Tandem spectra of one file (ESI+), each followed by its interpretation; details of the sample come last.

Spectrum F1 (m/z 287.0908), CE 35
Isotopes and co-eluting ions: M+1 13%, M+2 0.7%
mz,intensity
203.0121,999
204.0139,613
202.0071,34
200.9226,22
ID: Tentative composition C16H15O5+. This scan alone may not settle the call. Eluted at 75.3 min.
Chance of each structure for C16H14O5 [M+H]+: Oxypeucedanin, CC1(C)OC1COc1c2ccoc2cc2oc(=O)ccc12 0.19; Pabulenol, C=C(C)C(O)COc1c2ccoc2cc2oc(=O)ccc12 0.03; none of these 0.78

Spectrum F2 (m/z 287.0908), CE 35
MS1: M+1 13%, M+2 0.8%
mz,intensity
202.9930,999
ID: Tentative composition C16H15O5+. This scan alone may not settle the call. Some main peaks are unassigned, so the spectrum may be mixed. Eluted at 75.3 min.

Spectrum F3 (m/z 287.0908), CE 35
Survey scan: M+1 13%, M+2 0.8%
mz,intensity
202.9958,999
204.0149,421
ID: Tentative composition C16H15O5+. This scan alone may not settle the call. Eluted at 75.3 min.

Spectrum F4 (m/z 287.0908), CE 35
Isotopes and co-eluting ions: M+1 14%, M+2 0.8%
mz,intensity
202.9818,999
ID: Tentative composition C16H15O5+. This scan alone may not settle the call. Some main peaks are unassigned, so the spectrum may be mixed. Eluted at 75.3 min.

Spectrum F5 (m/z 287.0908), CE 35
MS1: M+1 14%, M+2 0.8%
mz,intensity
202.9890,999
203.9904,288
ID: Tentative composition C16H15O5+. This scan alone may not settle the call. Some main peaks are unassigned, so the spectrum may be mixed. Eluted at 75.3 min.

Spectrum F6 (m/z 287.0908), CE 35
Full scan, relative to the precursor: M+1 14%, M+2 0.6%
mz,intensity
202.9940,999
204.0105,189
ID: Tentative composition C16H15O5+. This scan alone may not settle the call. Some main peaks are unassigned, so the spectrum may be mixed. Eluted at 75.4 min.

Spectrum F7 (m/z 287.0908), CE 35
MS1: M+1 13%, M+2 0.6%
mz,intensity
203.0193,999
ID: Tentative composition C16H15O5+. This scan alone may not settle the call. Some main peaks are unassigned, so the spectrum may be mixed. Eluted at 75.4 min.

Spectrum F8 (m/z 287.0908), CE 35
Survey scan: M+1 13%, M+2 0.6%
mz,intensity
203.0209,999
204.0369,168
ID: Tentative composition C16H15O5+. This scan alone may not settle the call. Some main peaks are unassigned, so the spectrum may be mixed. Eluted at 75.4 min.

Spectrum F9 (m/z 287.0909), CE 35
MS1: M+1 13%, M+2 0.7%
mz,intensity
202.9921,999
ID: Tentative composition C16H15O5+. This scan alone may not settle the call. Some main peaks are unassigned, so the spectrum may be mixed. Eluted at 75.4 min.

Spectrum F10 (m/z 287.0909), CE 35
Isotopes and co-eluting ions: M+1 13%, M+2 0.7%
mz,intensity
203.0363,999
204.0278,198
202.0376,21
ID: Tentative composition C16H15O5+. This scan alone may not settle the call. Some main peaks are unassigned, so the spectrum may be mixed. Eluted at 75.4 min.

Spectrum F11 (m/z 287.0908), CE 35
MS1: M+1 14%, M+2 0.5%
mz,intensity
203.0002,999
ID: Tentative composition C16H15O5+. This scan alone may not settle the call. Some main peaks are unassigned, so the spectrum may be mixed. Eluted at 75.4 min.

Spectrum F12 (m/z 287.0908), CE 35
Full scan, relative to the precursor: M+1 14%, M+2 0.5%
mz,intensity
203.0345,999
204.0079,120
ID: Tentative composition C16H15O5+. Class: Coumarins and derivatives. Eluted at 75.5 min.
Peaks: m/z 203.0345 C11H7O4+ (loss of C5H8O)
Chance of each structure for C16H14O5 [M+H]+: Oxypeucedanin, CC1(C)OC1COc1c2ccoc2cc2oc(=O)ccc12 0.26; Pabulenol, C=C(C)C(O)COc1c2ccoc2cc2oc(=O)ccc12 0.04; none of these 0.70

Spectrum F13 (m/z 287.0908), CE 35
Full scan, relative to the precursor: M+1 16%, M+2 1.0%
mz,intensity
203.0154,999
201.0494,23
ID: Tentative composition C16H15O5+. This scan alone may not settle the call. Some main peaks are unassigned, so the spectrum may be mixed. Eluted at 75.5 min.

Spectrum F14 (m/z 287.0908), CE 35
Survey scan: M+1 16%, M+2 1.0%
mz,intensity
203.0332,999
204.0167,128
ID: Tentative composition C16H15O5+. This scan alone may not settle the call. Eluted at 75.5 min.
Peaks: m/z 203.0332 C11H7O4+ (loss of C5H8O)
Chance of each structure for C16H14O5 [M+H]+: Oxypeucedanin, CC1(C)OC1COc1c2ccoc2cc2oc(=O)ccc12 0.19; Pabulenol, C=C(C)C(O)COc1c2ccoc2cc2oc(=O)ccc12 0.03; none of these 0.78

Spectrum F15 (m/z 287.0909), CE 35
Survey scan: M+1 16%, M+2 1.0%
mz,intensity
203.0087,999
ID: Tentative composition C16H15O5+. This scan alone may not settle the call. Some main peaks are unassigned, so the spectrum may be mixed. Eluted at 75.5 min.

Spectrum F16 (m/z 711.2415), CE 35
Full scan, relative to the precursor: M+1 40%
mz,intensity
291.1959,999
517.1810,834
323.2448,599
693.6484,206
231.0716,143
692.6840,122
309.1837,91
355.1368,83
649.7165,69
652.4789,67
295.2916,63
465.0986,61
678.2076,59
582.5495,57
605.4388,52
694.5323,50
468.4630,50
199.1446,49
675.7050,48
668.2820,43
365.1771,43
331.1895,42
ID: Tentative composition C38H40NaO12+. Eluted at 75.5 min.
Peaks: m/z 231.0716 C6H15O9+; m/z 291.1959 C18H27O3+; m/z 355.1368 C15H24NaO8+; m/z 517.1810 C28H30NaO8+ (loss of C10H10O4)

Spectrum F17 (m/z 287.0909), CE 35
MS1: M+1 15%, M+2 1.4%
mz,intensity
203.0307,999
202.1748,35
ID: Tentative composition C16H15O5+. This scan alone may not settle the call. Some main peaks are unassigned, so the spectrum may be mixed. Eluted at 75.5 min.

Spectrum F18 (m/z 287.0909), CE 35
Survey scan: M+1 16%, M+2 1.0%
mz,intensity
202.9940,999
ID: Tentative composition C16H15O5+. This scan alone may not settle the call. Some main peaks are unassigned, so the spectrum may be mixed. Eluted at 75.6 min.

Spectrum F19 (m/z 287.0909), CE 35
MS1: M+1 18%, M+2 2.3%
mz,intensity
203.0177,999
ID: Tentative composition C16H15O5+. This scan alone may not settle the call. Some main peaks are unassigned, so the spectrum may be mixed. Eluted at 75.6 min.

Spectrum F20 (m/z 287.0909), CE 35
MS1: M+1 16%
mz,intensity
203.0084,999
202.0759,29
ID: Tentative composition C16H15O5+. This scan alone may not settle the call. Some main peaks are unassigned, so the spectrum may be mixed. Eluted at 75.6 min.

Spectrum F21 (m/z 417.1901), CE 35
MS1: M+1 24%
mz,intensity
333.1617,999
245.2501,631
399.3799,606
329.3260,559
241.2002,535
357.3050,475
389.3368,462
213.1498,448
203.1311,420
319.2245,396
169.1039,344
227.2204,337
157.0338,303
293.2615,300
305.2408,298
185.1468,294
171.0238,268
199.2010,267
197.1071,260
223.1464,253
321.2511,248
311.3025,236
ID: Not annotated. Eluted at 76.0 min.

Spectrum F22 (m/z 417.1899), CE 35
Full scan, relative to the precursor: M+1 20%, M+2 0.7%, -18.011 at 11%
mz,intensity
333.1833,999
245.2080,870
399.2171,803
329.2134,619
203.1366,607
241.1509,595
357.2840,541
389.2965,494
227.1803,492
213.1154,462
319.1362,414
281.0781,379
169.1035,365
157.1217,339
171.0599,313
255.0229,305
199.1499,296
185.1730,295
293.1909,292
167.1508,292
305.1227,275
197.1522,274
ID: Unassigned. Eluted at 76.1 min.

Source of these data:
Listed for the study as a whole: Petroselinum crispum, blank sample
Mass spectrometer: LTQ-FT (Thermo Fisher Scientific)
Run details: cultivar: Paramount; tissue: root; organism: Petroselinum crispum
Data set: LC-MS analysis of parsley
Repository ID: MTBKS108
